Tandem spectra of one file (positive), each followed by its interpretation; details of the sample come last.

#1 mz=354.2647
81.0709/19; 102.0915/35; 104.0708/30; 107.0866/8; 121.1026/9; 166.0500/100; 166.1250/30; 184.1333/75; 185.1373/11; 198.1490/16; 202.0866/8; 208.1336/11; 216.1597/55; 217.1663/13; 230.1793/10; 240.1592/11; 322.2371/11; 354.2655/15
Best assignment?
Mass differences fit CH4O to 322.2371. Low-mass fragments fit 104.0708 C4H10NO2+, 81.0709 C6H9+. Retention time: 237 s.

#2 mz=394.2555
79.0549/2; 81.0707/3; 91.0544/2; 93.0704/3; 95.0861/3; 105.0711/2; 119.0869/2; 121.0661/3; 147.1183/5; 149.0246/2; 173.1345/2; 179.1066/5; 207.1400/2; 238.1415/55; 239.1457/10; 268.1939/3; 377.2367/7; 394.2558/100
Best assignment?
Peaks explained: 238.1415 C11H21NNaO3+, 179.1066 C11H15O2+. Ion formula probably C20H37NNaO5+. (p = 0.51). Retention time: 238 s.

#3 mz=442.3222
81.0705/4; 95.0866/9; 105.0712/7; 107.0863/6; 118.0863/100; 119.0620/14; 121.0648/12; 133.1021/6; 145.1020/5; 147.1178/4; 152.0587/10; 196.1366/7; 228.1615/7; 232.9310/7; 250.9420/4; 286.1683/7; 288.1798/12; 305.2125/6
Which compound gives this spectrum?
Low-mass fragments fit 118.0863 C5H12NO2+, 107.0863 C8H11+, 95.0866 C7H11+. Retention time: 238 s.

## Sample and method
Organism: Zea mays
MS platform: Q-Exactive
Preparation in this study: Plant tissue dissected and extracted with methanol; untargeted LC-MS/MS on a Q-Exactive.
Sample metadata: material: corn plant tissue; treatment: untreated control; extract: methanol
Project: Corn-Bacillus Interaction V
